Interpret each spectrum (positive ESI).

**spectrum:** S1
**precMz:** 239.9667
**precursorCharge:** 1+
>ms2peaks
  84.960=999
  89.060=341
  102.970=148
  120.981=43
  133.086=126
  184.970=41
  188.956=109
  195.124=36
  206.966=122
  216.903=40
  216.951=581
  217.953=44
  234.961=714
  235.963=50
Likely calcium adduct ion: CaC3H6NO9+. Confidence 0.56. Observed at 0.3 min.

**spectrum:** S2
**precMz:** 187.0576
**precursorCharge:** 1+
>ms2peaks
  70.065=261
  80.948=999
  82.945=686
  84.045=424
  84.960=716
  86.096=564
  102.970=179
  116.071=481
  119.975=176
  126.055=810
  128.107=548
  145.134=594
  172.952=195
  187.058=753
By mass alone: 84.045 C4H6NO+. Commonly read as 84.045 (glutamate or glutamine fragment), though other structures fit. No confident formula. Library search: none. Observed at 0.3 min.

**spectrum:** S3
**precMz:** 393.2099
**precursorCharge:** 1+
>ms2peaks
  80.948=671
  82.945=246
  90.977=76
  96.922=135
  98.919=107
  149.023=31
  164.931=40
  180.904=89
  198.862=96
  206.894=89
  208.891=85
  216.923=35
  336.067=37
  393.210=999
Best ion formula, uncertain: C16H34NaO9+. This ion alone may not settle the call. Much of the strong signal is not assigned to this ion. Observed at 0.3 min.

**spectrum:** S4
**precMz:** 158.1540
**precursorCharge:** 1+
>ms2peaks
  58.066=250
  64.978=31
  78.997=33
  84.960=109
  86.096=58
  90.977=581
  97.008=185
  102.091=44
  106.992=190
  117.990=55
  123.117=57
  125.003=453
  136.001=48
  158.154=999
Ion formula C9H20NO+; adduct and structure open. This scan alone may not settle the call. Much of the strong signal is not assigned to this ion. Observed at 0.3 min.

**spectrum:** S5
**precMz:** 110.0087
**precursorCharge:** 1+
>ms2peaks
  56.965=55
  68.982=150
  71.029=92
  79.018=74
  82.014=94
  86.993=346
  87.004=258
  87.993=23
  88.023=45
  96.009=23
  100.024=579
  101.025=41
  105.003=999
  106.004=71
Likely magnesium adduct ion: MgC3H4NO2+. Confidence 0.88. Observed at 0.3 min.

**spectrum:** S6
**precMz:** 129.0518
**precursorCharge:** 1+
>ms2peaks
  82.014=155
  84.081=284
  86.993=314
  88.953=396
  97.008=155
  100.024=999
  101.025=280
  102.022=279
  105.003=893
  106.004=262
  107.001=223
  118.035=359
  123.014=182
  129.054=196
No confident formula. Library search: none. Observed at 0.3 min.

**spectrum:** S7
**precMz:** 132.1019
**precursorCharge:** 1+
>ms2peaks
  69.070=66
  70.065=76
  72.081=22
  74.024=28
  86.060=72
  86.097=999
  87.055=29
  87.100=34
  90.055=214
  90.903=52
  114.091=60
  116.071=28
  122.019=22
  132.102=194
Tentatively Leucine, CC(C)CC(N)C(=O)O or a related isomer (C6H13NO2, [M+H]+). Confidence 0.54. Observed at 0.2 min.
Possible structures for C6H13NO2 [M+H]+ (probability): Leucine, CC(C)CC(N)C(=O)O: 54% | Isoleucine, CCC(C)C(N)C(=O)O: 6% | something else: 40%
Peak assignments: 69.070 = C5H9+ | 70.065 = C4H8N+ | 86.060 = C4H8NO+ | 86.097 = C5H12N+ | 90.055 = C3H8NO2+ | 114.091 = C6H12NO+ | 132.102 = precursor

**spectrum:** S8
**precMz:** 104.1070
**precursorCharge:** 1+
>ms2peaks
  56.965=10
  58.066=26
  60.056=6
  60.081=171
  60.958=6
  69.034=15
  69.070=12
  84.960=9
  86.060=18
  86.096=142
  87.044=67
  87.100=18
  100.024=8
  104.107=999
Ion formula C5H14NO+; adduct and structure open. This scan alone may not settle the call. Confidence 0.97. Observed at 0.3 min.
Peak assignments: 58.066 = C3H8N+ | 60.081 = C3H10N+ | 69.070 = C5H9+ | 86.096 = C5H12N+ | 104.107 = precursor

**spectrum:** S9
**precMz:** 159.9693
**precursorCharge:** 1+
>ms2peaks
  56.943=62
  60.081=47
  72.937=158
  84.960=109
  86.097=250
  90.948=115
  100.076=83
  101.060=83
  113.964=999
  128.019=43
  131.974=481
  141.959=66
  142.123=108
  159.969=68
Reads as inorganic or metal-containing ion. Confidence 0.80. Observed at 0.3 min.

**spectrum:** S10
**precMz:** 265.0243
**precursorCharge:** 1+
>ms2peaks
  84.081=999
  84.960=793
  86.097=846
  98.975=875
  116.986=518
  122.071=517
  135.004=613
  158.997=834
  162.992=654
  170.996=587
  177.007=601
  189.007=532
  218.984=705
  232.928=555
Likely calcium adduct ion: CaC7H13O8+. This scan alone may not settle the call. Confidence 0.80. Observed at 0.3 min.

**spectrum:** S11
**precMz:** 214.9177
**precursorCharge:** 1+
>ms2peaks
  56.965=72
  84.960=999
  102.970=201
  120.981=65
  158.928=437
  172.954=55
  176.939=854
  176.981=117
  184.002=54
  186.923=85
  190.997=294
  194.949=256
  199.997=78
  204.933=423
Reads as inorganic or metal-containing ion. Confidence 0.80. Observed at 0.3 min.

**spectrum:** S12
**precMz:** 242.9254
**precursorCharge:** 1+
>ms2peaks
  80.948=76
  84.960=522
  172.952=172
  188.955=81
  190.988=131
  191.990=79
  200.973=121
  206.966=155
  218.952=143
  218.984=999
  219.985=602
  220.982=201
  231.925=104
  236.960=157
Reads as inorganic or metal-containing ion. Confidence 0.65. Observed at 0.3 min.

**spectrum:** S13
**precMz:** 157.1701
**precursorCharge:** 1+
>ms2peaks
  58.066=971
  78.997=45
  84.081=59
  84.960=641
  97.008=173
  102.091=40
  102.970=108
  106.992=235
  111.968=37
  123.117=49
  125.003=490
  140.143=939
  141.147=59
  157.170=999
Tentatively 4-Amino-2,2,6,6-tetramethylpyridine, CC1(C)CC(N)CC(C)(C)N1 (C9H20N2, [M+H]+). Confidence 0.67. Observed at 0.3 min.
Possible structures for C9H20N2 [M+H]+ (probability): 4-Amino-2,2,6,6-tetramethylpyridine, CC1(C)CC(N)CC(C)(C)N1: 67% | something else: 33%
Peak assignments: 58.066 = C3H8N+ | 84.081 = C5H10N+ | 140.143 = C9H18N+ | 157.170 = precursor

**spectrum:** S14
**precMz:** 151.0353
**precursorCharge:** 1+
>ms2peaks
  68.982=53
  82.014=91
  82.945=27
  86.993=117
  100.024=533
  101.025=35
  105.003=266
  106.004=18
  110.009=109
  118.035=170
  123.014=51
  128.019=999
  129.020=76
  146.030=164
Likely magnesium adduct ion: MgC5H7N2O2+. Confidence 0.79. Observed at 0.3 min.

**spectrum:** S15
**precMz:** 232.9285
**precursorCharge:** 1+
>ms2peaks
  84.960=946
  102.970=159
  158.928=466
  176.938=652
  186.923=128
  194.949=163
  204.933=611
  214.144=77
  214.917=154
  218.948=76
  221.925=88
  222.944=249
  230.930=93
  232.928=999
Reads as inorganic or metal-containing ion. Confidence 0.80. Observed at 0.3 min.

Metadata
Acquired on: Q Exactive
Study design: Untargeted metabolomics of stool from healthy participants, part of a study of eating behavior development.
Method: C18 RP-UHPLC, Q Exactive, positive mode
Run type: blank
Title: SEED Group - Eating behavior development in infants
Keywords: Metabolomics
MassIVE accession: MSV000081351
